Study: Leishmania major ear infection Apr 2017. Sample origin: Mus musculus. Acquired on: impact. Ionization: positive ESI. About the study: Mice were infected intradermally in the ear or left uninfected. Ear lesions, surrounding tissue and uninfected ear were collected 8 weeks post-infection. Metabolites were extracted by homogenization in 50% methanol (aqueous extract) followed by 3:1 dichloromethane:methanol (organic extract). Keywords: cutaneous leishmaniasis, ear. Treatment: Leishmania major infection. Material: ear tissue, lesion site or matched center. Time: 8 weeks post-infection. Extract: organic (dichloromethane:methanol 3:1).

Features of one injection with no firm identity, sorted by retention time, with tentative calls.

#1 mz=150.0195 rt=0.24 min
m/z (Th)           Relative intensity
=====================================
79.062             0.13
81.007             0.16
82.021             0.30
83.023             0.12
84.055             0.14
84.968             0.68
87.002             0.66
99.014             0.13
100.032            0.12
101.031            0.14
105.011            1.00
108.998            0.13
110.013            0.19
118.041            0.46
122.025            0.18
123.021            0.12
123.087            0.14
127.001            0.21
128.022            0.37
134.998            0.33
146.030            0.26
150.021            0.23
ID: Mass differences fit CO to 122.025.

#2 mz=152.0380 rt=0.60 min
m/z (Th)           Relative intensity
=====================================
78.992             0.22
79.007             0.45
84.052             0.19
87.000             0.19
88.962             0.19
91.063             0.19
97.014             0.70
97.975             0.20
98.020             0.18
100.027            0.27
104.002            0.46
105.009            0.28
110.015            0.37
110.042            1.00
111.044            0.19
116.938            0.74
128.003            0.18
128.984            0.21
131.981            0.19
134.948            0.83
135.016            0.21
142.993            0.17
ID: No confident match or formula.

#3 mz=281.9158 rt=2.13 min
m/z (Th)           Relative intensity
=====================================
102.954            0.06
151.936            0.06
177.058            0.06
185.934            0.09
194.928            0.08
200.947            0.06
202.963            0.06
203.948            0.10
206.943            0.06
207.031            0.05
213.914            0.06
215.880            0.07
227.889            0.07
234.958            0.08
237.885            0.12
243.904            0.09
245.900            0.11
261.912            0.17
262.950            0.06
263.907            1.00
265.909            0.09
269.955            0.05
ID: Mass differences fit H2O to 263.907, HF to 261.912.

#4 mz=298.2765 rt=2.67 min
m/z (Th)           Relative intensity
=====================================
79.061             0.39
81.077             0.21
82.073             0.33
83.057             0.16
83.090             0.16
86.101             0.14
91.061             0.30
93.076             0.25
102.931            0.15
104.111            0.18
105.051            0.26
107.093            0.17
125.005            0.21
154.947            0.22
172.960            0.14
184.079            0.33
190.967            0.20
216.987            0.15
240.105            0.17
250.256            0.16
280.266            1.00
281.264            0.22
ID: Mass differences fit H2O to 280.266.

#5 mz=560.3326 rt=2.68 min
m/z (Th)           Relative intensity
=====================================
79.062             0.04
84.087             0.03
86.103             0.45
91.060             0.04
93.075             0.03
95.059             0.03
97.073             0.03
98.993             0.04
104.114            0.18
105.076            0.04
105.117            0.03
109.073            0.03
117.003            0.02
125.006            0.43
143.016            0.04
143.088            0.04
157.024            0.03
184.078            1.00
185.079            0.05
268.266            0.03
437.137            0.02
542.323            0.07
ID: Likely formula C28H50NO8P ([M+H]+, ion C28H51NO8P+). Much of the strong signal is not assigned to this ion.

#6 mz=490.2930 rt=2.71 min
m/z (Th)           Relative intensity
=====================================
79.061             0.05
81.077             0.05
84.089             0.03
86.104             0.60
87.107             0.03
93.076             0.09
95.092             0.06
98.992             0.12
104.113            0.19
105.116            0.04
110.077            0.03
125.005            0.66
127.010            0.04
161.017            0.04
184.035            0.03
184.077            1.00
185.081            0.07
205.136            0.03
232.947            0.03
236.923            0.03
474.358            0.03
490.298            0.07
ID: Tentative composition C24H45NO7P+. Much of the strong signal is not assigned to this ion.

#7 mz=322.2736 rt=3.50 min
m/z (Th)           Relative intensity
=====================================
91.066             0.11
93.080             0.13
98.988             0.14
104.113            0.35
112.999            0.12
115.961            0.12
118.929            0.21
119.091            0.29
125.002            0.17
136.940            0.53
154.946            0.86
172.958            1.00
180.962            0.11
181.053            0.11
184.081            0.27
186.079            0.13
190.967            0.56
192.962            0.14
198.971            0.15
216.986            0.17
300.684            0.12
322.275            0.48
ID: Tentative composition C20H36NO2+. Much of the strong signal is not assigned to this ion.

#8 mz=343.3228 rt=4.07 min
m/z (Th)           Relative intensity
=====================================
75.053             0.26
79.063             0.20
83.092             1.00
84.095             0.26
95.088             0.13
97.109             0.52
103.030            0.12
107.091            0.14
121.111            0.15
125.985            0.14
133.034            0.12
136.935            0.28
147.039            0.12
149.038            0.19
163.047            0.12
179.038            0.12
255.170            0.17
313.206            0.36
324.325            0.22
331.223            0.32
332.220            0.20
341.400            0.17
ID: No annotation.

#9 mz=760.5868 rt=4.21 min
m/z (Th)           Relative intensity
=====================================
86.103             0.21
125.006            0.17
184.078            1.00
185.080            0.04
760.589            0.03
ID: Likely formula C42H82NO8P ([M+H]+, ion C42H83NO8P+). Class: Glycerophospholipids. A better scan would help confirm this. Estimated probability 0.90.
Annotated peaks: 184.078: C12H10NO+; 760.589: C42H83NO8P+ precursor

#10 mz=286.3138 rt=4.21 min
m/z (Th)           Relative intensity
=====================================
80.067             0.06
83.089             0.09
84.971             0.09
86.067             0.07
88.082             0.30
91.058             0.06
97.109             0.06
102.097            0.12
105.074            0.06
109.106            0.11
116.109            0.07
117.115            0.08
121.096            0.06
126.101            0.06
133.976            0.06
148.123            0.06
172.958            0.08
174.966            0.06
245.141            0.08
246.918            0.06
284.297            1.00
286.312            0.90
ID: Not annotated.

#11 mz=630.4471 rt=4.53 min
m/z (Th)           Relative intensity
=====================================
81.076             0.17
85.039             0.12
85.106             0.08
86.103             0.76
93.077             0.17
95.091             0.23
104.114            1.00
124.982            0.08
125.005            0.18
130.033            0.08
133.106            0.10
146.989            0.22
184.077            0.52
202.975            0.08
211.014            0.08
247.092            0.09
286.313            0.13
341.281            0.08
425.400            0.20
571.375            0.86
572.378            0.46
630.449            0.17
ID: Tentative composition C34H65NO7P+. Much of the strong signal is not assigned to this ion.

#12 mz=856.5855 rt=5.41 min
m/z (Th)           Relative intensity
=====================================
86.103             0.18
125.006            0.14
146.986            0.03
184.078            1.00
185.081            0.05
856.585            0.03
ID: Probably PC 42:9, C50H82NO8P, as [M+H]+. Estimated probability 0.81.
Annotated peaks: 184.078: C12H10NO+; 856.585: C50H83NO8P+ precursor

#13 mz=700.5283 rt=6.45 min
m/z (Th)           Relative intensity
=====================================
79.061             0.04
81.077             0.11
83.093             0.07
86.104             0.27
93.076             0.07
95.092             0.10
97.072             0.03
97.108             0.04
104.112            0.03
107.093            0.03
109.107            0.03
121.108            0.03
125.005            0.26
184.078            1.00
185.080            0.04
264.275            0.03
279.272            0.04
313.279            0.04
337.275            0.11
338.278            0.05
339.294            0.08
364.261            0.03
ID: Tentative composition C39H75NO7P+. Class: Glycerophospholipids. Estimated probability 0.75.
Annotated peaks: 184.078: C12H10NO+; 337.275: C21H37O3+

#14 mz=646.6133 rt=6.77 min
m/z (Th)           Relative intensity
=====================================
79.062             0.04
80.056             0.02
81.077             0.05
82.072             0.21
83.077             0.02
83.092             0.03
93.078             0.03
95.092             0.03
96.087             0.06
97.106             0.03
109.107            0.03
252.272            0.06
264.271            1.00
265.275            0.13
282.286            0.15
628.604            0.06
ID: Likely formula C42H79NO3 ([M+H]+, ion C42H80NO3+). A better scan would help confirm this. Estimated probability 0.92.
Annotated peaks: 264.271: C18H34N+; 628.604: C42H78NO2+

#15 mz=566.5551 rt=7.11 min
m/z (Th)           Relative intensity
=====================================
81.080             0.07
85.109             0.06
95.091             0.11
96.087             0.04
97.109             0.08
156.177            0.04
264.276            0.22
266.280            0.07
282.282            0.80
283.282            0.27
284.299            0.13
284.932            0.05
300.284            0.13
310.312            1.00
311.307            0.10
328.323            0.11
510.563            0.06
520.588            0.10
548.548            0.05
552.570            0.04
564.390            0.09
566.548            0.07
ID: Tentative formulas, best first: C36H72NO3+ (46% of fragment height). Top candidate: [M+H]+ of C36H71NO3. If C36H72NO3+: assigned ions: 510.563 C34H72NO+, 328.323 C20H42NO2+, 310.312 C20H40NO+, 284.299 C18H38NO+, 282.282 C18H36NO+, 156.177 C10H22N+.
